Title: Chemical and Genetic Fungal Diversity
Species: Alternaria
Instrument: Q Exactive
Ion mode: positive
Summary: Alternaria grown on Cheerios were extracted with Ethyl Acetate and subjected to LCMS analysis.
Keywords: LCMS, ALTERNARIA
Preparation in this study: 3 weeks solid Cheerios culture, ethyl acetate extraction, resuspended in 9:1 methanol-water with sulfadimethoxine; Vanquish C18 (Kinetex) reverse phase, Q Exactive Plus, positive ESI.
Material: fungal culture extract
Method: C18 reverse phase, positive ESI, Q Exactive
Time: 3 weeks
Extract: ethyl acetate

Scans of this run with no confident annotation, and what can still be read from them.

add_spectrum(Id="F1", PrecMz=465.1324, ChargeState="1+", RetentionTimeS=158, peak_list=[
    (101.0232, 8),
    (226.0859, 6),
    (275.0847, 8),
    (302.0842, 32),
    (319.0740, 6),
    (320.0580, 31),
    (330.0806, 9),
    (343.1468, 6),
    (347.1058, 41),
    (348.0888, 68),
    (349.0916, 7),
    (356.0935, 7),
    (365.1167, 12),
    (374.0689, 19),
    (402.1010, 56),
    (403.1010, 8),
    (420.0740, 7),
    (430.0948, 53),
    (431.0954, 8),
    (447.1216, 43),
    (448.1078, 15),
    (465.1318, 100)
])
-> Ion formula probably C21H25N2O8S+. (p = 0.54).
Annotated peaks: m/z 101.0232 C4H5O3+; m/z 226.0859 C14H12NO2+; m/z 275.0847 C14H15N2O2S+; m/z 302.0842 C16H16NO3S+; m/z 319.0740 C15H15N2O4S+; m/z 320.0580 C15H14NO5S+; m/z 343.1468 C19H23N2O2S+; m/z 347.1058 C17H19N2O4S+; m/z 348.0888 C17H18NO5S+; m/z 356.0935 C16H20O7S+•; m/z 365.1167 C17H21N2O5S+; m/z 374.0689 C18H16NO6S+ (C3H9NO2 lost); m/z 402.1010 C20H20NO6S+ (CH5NO2 lost); m/z 420.0740 C19H18NO8S+ (C2H7N lost); m/z 430.0948 C21H20NO7S+ (H2O + NH3 lost); m/z 447.1216 C21H23N2O7S+ (H2O lost); m/z 465.1318 C21H25N2O8S+ (precursor)

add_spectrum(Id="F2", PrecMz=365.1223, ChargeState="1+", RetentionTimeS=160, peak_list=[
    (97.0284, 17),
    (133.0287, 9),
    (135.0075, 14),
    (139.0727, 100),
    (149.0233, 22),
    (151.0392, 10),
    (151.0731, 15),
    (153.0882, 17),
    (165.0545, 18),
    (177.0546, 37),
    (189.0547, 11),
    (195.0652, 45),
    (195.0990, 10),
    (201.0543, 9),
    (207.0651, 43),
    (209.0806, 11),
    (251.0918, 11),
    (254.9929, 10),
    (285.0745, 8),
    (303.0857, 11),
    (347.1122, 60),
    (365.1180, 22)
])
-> Ion formula probably C18H21O8+. (p = 0.77).
Annotated peaks: m/z 97.0284 C5H5O2+; m/z 133.0287 C8H5O2+; m/z 149.0233 C8H5O3+; m/z 151.0392 C8H7O3+; m/z 165.0545 C9H9O3+; m/z 177.0546 C10H9O3+; m/z 189.0547 C11H9O3+; m/z 195.0652 C10H11O4+; m/z 201.0543 C12H9O3+; m/z 207.0651 C11H11O4+; m/z 209.0806 C11H13O4+; m/z 251.0918 C13H15O5+; m/z 303.0857 C16H15O6+ (C2H6O2 lost); m/z 347.1122 C18H19O7+ (H2O lost)

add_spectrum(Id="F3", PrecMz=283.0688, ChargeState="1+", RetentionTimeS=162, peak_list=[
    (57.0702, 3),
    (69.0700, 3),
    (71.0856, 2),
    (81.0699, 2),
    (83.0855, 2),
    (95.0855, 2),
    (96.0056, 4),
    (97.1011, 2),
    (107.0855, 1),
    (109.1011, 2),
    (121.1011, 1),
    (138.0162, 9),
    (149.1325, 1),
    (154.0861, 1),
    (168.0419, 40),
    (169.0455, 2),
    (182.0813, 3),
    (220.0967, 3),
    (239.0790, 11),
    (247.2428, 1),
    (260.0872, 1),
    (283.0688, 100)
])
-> Ion formula probably C13H12N2NaO4+. (p = 0.56).
Annotated peaks: m/z 69.0700 C5H9+; m/z 81.0699 C6H9+; m/z 96.0056 C2H3NNaO2+; m/z 138.0162 C4H5NNaO3+; m/z 168.0419 C9H7NNaO+; m/z 239.0790 C12H12N2NaO2+ (CO2 lost); m/z 283.0688 C13H12N2NaO4+ (precursor)

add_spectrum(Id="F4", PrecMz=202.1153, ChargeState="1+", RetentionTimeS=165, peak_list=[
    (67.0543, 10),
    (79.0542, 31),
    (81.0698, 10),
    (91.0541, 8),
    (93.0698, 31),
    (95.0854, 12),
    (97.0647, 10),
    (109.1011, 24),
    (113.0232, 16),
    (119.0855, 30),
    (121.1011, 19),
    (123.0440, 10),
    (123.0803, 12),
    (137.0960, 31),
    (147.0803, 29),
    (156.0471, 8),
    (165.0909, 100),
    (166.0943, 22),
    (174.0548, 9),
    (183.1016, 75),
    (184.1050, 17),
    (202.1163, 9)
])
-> Likely formula C10H16O4 ([M+H]+, ion C10H17O4+). What was isolated is the M+1 isotope of that ion. (p = 0.88)

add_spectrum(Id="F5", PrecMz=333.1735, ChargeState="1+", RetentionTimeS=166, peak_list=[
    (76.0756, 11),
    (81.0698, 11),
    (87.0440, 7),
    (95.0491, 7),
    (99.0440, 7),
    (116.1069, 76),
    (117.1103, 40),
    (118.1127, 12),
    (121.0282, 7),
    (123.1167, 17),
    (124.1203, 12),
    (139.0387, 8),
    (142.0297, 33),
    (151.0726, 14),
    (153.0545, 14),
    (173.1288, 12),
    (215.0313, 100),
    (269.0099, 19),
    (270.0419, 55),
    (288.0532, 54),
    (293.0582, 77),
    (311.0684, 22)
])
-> Small ions: 173.1288 C8H17N2O2+, 123.1167 C9H15+, 116.1069 C6H14NO+, 99.0440 C5H7O2+, 95.0491 C6H7O+, 87.0440 C4H7O2+, 81.0698 C6H9+, 76.0756 C3H10NO+. No confident formula. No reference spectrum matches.

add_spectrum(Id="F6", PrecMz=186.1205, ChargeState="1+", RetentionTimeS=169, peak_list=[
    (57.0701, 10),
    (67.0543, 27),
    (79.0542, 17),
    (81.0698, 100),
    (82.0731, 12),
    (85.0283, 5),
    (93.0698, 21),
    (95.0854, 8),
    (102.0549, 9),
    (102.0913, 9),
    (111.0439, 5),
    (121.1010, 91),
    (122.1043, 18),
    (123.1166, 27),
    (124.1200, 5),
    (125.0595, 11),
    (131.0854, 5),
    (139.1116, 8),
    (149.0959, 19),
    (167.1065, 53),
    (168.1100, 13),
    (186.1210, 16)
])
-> Likely formula C10H16O3 ([M+H]+, ion C10H17O3+). What was isolated is the M+1 isotope of that ion. (p = 0.88)

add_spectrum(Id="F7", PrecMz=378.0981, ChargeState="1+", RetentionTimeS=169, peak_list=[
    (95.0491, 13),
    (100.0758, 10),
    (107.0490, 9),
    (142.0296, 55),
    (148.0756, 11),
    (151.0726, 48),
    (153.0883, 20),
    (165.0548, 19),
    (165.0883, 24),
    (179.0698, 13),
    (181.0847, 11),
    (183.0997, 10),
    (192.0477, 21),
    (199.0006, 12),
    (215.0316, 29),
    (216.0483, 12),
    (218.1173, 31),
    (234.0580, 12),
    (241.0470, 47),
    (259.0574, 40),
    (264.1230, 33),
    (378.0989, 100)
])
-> Small ions: 107.0490 C7H7O+, 100.0758 C5H10NO+, 95.0491 C6H7O+. Ranked ion formulas (unconfirmed): C16H21NNaO6S+, score 0.18. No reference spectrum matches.

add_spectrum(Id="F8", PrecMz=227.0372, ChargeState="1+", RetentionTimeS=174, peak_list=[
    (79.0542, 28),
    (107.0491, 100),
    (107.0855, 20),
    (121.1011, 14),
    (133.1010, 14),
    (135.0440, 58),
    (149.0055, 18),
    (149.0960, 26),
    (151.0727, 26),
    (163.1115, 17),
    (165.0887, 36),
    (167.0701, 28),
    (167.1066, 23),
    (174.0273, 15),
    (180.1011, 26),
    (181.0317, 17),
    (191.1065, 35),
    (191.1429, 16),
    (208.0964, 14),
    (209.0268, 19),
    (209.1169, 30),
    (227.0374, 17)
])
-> Ion formula probably C10H11O4S+.

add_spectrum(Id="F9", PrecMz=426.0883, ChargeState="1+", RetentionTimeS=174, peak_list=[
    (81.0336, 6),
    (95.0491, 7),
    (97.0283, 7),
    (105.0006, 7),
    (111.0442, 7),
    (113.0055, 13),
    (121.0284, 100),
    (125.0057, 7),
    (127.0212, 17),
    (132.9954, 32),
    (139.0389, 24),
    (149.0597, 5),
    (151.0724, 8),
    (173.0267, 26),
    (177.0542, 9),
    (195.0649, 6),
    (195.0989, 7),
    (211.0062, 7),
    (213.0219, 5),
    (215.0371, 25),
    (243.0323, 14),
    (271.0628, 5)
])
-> Likely formula C15H20O9S2 ([M+NH4]+, ion C15H24NO9S2+). (p = 0.81).
Annotated peaks: m/z 81.0336 C5H5O+; m/z 95.0491 C6H7O+; m/z 97.0283 C5H5O2+; m/z 105.0006 C3H5O2S+; m/z 111.0442 C6H7O2+; m/z 113.0055 C5H5OS+; m/z 121.0284 C7H5O2+; m/z 125.0057 C6H5OS+; m/z 127.0212 C6H7OS+; m/z 132.9954 C4H5O3S+; m/z 139.0389 C7H7O3+; m/z 149.0597 C9H9O2+; m/z 173.0267 C7H9O3S+; m/z 177.0542 C10H9O3+; m/z 195.0649 C10H11O4+; m/z 211.0062 C9H7O4S+; m/z 213.0219 C9H9O4S+; m/z 215.0371 C9H11O4S+; m/z 243.0323 C10H11O5S+; m/z 271.0628 C12H15O5S+

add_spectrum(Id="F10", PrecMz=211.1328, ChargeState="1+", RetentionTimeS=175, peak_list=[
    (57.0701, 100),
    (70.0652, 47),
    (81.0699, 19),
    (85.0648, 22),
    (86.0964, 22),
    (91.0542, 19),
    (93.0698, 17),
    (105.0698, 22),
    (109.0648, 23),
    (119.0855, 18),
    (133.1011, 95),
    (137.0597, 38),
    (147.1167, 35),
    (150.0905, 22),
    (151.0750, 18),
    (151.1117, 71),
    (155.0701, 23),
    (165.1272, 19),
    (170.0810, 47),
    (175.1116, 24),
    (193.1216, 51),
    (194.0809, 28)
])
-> Mass differences fit H2O to 193.1216, 2 H2O to 175.1116, C2H4O2 to 151.1117, CH2O2 + H2O to 147.1167. Small ions: 165.1272 C11H17O+, 155.0701 C8H11O3+, 151.1117 C10H15O+, 147.1167 C11H15+, 137.0597 C8H9O2+, 133.1011 C10H13+, 119.0855 C9H11+, 109.0648 C7H9O+, 105.0698 C8H9+, 93.0698 C7H9+, 91.0542 C7H7+, 86.0964 C5H12N+, 85.0648 C5H9O+, 81.0699 C6H9+, 57.0701 C4H9+. No confident formula. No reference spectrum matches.

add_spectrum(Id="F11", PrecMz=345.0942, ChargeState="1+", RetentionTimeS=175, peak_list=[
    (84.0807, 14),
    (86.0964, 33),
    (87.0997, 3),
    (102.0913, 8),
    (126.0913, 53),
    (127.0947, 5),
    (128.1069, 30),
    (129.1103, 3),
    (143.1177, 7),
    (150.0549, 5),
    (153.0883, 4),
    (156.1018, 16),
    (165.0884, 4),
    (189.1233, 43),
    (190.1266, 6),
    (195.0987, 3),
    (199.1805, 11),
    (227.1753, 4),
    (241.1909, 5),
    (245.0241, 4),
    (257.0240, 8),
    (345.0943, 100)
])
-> Small ions: 156.1018 C8H14NO2+, 143.1177 C7H15N2O+, 128.1069 C7H14NO+, 126.0913 C7H12NO+, 102.0913 C5H12NO+, 86.0964 C5H12N+, 84.0807 C5H10N+. No confident formula. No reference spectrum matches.

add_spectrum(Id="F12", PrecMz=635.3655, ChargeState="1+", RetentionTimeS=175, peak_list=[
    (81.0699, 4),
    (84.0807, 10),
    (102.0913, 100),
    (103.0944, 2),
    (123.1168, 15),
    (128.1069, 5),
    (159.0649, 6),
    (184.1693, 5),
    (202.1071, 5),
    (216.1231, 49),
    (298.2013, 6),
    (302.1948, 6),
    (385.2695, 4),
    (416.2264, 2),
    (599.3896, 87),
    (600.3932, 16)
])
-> Mass differences fit HCl to 599.3896. Small ions: 159.0649 C7H11O4+, 123.1168 C9H15+, 102.0913 C5H12NO+, 84.0807 C5H10N+. No confident formula. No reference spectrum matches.

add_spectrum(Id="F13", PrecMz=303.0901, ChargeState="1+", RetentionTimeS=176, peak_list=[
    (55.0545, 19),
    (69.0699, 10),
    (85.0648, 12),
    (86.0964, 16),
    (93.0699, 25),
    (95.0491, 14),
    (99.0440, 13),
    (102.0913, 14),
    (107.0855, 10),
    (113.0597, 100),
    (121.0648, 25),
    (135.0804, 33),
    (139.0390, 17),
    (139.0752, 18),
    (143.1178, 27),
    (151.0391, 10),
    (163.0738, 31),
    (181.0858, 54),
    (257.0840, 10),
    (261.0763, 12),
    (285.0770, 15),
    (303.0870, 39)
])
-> Small ions: 139.0390 C7H7O3+, 135.0804 C9H11O+, 121.0648 C8H9O+, 113.0597 C6H9O2+, 107.0855 C8H11+, 102.0913 C5H12NO+, 99.0440 C5H7O2+, 95.0491 C6H7O+, 93.0699 C7H9+, 86.0964 C5H12N+, 85.0648 C5H9O+, 69.0699 C5H9+, 55.0545 C4H7+. No confident formula. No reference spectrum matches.

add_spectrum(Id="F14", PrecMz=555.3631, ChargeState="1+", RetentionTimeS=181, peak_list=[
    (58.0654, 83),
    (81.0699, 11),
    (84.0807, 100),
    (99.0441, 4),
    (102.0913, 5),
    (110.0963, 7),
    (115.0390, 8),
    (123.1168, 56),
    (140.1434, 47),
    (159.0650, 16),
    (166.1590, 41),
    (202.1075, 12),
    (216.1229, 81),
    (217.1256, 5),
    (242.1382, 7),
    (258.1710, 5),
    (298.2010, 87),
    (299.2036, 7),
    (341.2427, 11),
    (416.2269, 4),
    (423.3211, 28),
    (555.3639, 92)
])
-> Likely formula C29H50N2O8 ([M+H]+, ion C29H51N2O8+). (p = 0.90).
Annotated peaks: m/z 58.0654 C3H8N+; m/z 81.0699 C6H9+; m/z 84.0807 C5H10N+; m/z 102.0913 C5H12NO+; m/z 110.0963 C7H12N+; m/z 115.0390 C5H7O3+; m/z 123.1168 C9H15+; m/z 140.1434 C9H18N+; m/z 159.0650 C7H11O4+; m/z 166.1590 C11H20N+; m/z 202.1075 C9H16NO4+; m/z 216.1229 C10H18NO4+; m/z 242.1382 C12H20NO4+; m/z 298.2010 C16H28NO4+; m/z 341.2427 C18H33N2O4+; m/z 423.3211 C24H43N2O4+; m/z 555.3639 C29H51N2O8+ (precursor)

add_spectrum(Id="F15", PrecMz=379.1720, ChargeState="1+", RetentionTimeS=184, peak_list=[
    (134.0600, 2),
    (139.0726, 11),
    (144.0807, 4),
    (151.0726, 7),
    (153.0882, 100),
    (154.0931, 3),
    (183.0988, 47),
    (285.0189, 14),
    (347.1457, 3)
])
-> No confident formula. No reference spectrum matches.
